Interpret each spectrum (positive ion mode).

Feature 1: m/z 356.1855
strong (>30%): 279.102 [C18H15O3+ loss of C3H11NO] 248.083
medium (5-30%): 356.185 [precursor] 311.128 [C19H19O4+ loss of C2H7N] 296.104 [C18H16O4+•] 287.055 280.109 [C18H16O3+•] 265.086 264.078 251.107 [C17H15O2+] 247.075 241.987 236.083 [C16H12O2+•] 223.977
weak (<5%): 313.143 [C19H21O4+ loss of C2H5N] 281.116 281.080 262.099 250.098 249.090 246.993 223.112 219.080 194.973 191.085 123.044
Call: [M]+ of C21H26NO4; probably N-Methylcorydine, COc1cc2c3c(c1O)-c1c(ccc(OC)c1OC)CC3[N+](C)(C)CC2 or a near isomer. RT = 4.8 min.
Chance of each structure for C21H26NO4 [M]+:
- 21% Xanthoplanine, COc1cc2c(cc1O)CC1c3c(cc(OC)c(OC)c3-2)CC[N+]1(C)C
- 9% Menisperine, COc1ccc2c(c1O)-c1c(OC)c(OC)cc3c1C(C2)[N+](C)(C)CC3
- 9% N-Methylcorydine, COc1cc2c3c(c1O)-c1c(ccc(OC)c1OC)CC3[N+](C)(C)CC2
- 5% COc1cc2c(cc1OC)-c1c(O)c(OC)cc3c1C(C2)[N+](C)(C)CC3
- 3% COc1cc2c(cc1O)-c1c(OC)c(OC)cc3c1C(C2)[N+](C)(C)CC3
- 53% other

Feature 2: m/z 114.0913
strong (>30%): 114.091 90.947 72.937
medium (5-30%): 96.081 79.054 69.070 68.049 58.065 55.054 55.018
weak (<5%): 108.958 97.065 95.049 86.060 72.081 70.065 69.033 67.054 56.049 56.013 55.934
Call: C6H12NO+; most likely C6H11NO as [M+H]+. No structure assigned. Much of the strong signal is not assigned to this ion. RT = 4.9 min

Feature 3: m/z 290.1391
strong (>30%): 82.065 [C5H8N+]
medium (5-30%): 234.109 205.051 167.071
weak (<5%): 240.850 193.085 [C11H13O3+ loss of C5H7NO]
Call: Tentatively COc1cc2c(cc1C=CC(=O)N1CCCCC1)OCO2 (C16H19NO4, [M+H]+). A better scan would help confirm this. RT = 4.9 min.
Chance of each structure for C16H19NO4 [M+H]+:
- 60% COc1cc2c(cc1C=CC(=O)N1CCCCC1)OCO2
- 3% COc1cc(C=CC(=O)N2CCCCC2)cc2c1OCO2
- 37% other

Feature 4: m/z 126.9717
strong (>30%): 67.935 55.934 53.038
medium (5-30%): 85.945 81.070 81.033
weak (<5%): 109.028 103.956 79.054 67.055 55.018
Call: Reads as iron adduct ion (FeC3H5NO+). RT = 4.7 min

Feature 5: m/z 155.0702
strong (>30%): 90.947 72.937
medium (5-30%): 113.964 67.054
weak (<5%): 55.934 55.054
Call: Composition C8H11O3+; not identified further. Much of the strong signal is not assigned to this ion. RT = 4.7 min

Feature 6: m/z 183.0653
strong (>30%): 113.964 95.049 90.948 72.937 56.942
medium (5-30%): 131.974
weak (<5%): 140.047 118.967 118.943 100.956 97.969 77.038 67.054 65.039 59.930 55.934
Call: Composition C9H11O4+; not identified further. Much of the strong signal is not assigned to this ion. RT = 4.7 min

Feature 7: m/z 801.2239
strong (>30%): 207.065 [C11H11O4+]
medium (5-30%): 403.081 [C23H15O7+] 379.081 [C21H15O7+] 349.070 [C20H13O6+] 337.070 [C19H13O6+] 325.070 [C18H13O6+] 313.071 [C17H13O6+] 307.060 [C18H11O5+] 283.060 [C16H11O5+] 249.076 [C13H13O5+] 175.039 [C10H7O3+] 147.044 [C9H7O2+]
weak (<5%): 585.137 543.125 531.126 513.117 439.101 421.091 [C23H17O8+] 391.081 361.070 [C21H13O6+] 355.080 295.060 [C17H11O5+] 217.049 145.065 119.049
Call: [M+H]+ of C38H40O19; a weak lead is COc1cc(C=CC(=O)OC2C(c3c(O)c(C4OC(CO)C(O)C(O)C4O)c4oc(-c5ccc(O)cc5)cc(=O)c4c3O)OC(CO)C(O)C2O)cc(OC)c1O or something close to it. Likely class: Flavonoids. RT = 4.6 min.
Chance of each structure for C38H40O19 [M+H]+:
- 30% COc1cc(C=CC(=O)OC2C(c3c(O)c(C4OC(CO)C(O)C(O)C4O)c(O)c4c(=O)cc(-c5ccc(O)cc5)oc34)OC(CO)C(O)C2O)cc(OC)c1O
- 25% COc1cc(C=CC(=O)OC2C(c3c(O)c(C4OC(CO)C(O)C(O)C4O)c4oc(-c5ccc(O)cc5)cc(=O)c4c3O)OC(CO)C(O)C2O)cc(OC)c1O
- 45% other

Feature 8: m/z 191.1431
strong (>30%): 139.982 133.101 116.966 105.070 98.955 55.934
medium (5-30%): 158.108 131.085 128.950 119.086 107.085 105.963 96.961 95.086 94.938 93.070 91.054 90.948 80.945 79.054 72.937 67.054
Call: Composition C13H19O+; not identified further. A better scan would help confirm this. Much of the strong signal is not assigned to this ion. RT = 4.8 min

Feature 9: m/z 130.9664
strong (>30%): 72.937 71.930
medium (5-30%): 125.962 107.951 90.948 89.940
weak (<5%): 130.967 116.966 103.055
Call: Reads as inorganic or metal-containing ion. RT = 4.8 min

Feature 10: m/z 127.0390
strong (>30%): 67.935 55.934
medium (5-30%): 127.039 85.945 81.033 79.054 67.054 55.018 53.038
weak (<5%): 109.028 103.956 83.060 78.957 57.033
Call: Composition C6H7O3+; not identified further. Much of the strong signal is not assigned to this ion. RT = 4.7 min

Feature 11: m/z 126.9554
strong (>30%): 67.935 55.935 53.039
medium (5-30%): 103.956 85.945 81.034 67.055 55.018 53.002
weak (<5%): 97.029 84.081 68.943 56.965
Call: Not annotated. RT = 4.7 min

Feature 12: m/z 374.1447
strong (>30%): 91.054 [C7H7+] 85.028 [C4H5O2+]
medium (5-30%): 159.029 [C6H7O5+] 127.039 [C6H7O3+] 109.028 [C6H5O2+] 105.018 [C3H5O4+] 99.044 [C5H7O2+] 97.028 [C5H5O2+] 87.007 [C3H3O3+] 81.033 [C5H5O+] 69.033 [C4H5O+]
weak (<5%): 241.854 153.008 145.049 129.018 [C5H5O4+] 126.055 108.045 84.081 73.028 71.049
Call: [M+NH4]+ of C16H20O9; a weak lead is O=C(O)CC(=O)OCC1OC(OCc2ccccc2)C(O)C(O)C1O or something close to it. Likely class: Organooxygen compounds. RT = 4.7 min.
Chance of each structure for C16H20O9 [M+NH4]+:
- 55% O=C(O)CC(=O)OCC1OC(OCc2ccccc2)C(O)C(O)C1O
- 45% other

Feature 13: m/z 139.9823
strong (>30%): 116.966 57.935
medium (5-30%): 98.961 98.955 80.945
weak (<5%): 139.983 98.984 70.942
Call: Reads as inorganic or metal-containing ion. RT = 4.7 min

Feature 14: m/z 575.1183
strong (>30%): 423.072 405.061 [C22H13O8+] 287.056 285.040 [C15H9O6+] 257.044 [C14H9O5+] 139.039 [C7H7O3+] 123.044 [C7H7O2+]
medium (5-30%): 435.071 [C23H15O9+] 395.077 [C21H15O8+] 379.079 353.066 [C19H13O7+] 327.052 299.056 297.040 286.048 [C15H10O6+•] 283.059 [C16H11O5+] 271.061 269.044 [C15H9O5+] 258.053 253.049 [C15H9O4+] 247.060 [C13H11O5+] 245.044 [C13H9O5+] 231.065 [C13H11O4+] 147.044 [C9H7O2+] 137.024 [C7H5O3+]
weak (<5%): 407.079 385.236 229.051 220.080
Call: C30H23O12+; most likely C30H22O12 as [M+H]+. No structure assigned. RT = 4.8 min

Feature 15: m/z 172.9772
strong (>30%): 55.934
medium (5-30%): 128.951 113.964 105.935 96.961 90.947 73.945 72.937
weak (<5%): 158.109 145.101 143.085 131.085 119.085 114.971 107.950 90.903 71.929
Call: Reads as inorganic or metal-containing ion. RT = 4.8 min

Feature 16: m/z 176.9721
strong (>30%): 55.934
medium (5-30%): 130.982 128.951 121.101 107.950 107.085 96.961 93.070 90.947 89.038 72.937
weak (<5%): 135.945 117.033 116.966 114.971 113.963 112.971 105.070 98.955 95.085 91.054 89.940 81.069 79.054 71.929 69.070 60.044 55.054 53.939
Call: Reads as inorganic or metal-containing ion. RT = 4.9 min

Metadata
Sample origin: Piper
MS platform: Orbitrap ID-X
Preparation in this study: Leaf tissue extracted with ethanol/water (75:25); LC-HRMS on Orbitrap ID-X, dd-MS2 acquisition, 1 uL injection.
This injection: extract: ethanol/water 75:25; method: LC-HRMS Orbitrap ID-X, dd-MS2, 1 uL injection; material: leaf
Data set: Piper Plants LC-HRMS Screening
Tags: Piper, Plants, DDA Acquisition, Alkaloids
